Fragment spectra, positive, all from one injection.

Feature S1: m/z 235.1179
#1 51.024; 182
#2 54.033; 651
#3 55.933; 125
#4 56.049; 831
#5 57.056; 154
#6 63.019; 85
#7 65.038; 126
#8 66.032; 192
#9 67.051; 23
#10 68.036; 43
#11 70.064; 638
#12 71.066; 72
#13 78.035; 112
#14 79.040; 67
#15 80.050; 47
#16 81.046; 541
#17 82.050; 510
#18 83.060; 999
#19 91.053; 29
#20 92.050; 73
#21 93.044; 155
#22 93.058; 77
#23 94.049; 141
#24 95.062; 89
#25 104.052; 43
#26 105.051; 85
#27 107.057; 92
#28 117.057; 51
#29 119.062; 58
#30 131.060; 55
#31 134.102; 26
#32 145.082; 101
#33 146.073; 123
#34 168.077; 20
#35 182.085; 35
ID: [M+H]+ of C11H14N4O2; a weak lead is Cyclo(his-pro), O=C1C(Cc2cnc[nH]2)N=C(O)C2CCCN12 or something close to it. Class: Carboxylic acids and derivatives. Estimated probability 0.66. Retention time: 32 s.
Ranked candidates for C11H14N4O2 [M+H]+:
34% Cyclo(his-pro), O=C1C(Cc2cnc[nH]2)N=C(O)C2CCCN12
66% none of these
Peaks:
131.060 = C8H7N2+
93.044 = C5H5N2+
92.050 = C6H6N+
83.060 = C4H7N2+
81.046 = C4H5N2+
80.050 = C5H6N+
70.064 = C4H8N+
66.032 = C4H4N+
65.038 = C5H5+
56.049 = C3H6N+
54.033 = C3H4N+
51.024 = C4H3+

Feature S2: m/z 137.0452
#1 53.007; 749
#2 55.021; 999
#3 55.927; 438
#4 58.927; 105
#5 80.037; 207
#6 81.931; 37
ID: Best ion formula, uncertain: C5H5N4O+. Some main peaks are unassigned, so the spectrum may be mixed. Retention time: 33 s.

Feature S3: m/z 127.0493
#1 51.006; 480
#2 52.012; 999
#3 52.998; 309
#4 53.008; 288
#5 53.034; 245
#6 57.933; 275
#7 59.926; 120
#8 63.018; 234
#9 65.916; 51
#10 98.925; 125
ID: Best ion formula, uncertain: C5H7N2O2+. Some main peaks are unassigned, so the spectrum may be mixed. Retention time: 33 s.

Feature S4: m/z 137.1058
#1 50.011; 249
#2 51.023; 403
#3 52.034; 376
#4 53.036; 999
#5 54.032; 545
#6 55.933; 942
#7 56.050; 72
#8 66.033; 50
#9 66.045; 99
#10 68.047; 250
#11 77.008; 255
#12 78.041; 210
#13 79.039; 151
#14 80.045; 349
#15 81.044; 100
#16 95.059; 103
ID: Best ion formula, uncertain: C8H13N2+. Some main peaks are unassigned, so the spectrum may be mixed. Retention time: 35 s.

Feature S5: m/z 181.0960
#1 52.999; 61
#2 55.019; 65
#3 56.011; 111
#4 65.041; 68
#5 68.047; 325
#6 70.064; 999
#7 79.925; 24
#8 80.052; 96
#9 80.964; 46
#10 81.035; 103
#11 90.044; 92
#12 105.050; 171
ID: Composition C9H13N2O2+; not identified further. This scan alone may not settle the call. Estimated probability 0.98. Retention time: 37 s.
Peaks:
81.035 = C5H5O+
70.064 = C4H8N+
55.019 = C3H3O+

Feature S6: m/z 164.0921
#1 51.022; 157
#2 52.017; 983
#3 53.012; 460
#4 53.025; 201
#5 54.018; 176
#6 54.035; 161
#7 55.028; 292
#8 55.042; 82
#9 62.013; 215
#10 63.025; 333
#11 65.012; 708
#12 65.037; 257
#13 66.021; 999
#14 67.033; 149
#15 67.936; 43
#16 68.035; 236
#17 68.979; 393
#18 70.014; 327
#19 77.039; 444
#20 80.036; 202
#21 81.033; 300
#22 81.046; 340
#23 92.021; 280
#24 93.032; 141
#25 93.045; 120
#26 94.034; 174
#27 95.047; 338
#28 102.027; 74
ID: Best ion formula, uncertain: C7H10N5+. Estimated probability 0.58. Retention time: 41 s.
Peaks:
93.045 = C5H5N2+ (C2H5N3 lost)
65.012 = C3HN2+ (C4H9N3 lost)
55.028 = C2H3N2+
54.035 = C3H4N+
53.012 = C2HN2+
52.017 = C3H2N+
51.022 = C4H3+

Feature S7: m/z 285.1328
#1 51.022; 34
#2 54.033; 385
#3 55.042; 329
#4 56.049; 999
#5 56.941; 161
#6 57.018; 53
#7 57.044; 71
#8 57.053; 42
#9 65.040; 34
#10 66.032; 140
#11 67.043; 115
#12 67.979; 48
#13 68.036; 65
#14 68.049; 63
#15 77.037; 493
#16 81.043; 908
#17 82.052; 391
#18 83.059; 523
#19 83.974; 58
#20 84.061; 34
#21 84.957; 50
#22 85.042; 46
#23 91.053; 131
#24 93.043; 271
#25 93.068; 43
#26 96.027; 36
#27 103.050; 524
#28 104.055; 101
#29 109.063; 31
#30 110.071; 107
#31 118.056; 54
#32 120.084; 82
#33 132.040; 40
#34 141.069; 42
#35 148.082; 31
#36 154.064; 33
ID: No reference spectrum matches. Ranked ion formulas (unconfirmed): C15H17N4O2+ (score 0.67, explains 84%). The first would be C15H16N4O2 as [M+H]+. Assuming C15H17N4O2+: peaks explained: 141.069 C11H9+, 110.071 C5H8N3+, 103.050 C3H7N2O2+, 93.043 C5H5N2+, 91.053 C7H7+, 83.059 C4H7N2+, 81.043 C4H5N2+, 77.037 C6H5+, 68.049 C4H6N+, 57.044 C2H5N2+, 56.049 C3H6N+, 54.033 C3H4N+. Retention time: 43 s.

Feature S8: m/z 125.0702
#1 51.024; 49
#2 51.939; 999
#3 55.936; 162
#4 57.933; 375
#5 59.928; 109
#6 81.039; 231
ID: Best ion formula, uncertain: C6H9N2O+. Some main peaks are unassigned, so the spectrum may be mixed. Retention time: 44 s.

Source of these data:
Sample origin: Antarctic bacteria
Instrument: Agilent QTOF
Preparation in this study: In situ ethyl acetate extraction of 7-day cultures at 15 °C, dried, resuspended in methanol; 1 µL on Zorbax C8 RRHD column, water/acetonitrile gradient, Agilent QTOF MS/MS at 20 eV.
Medium: M2
Project: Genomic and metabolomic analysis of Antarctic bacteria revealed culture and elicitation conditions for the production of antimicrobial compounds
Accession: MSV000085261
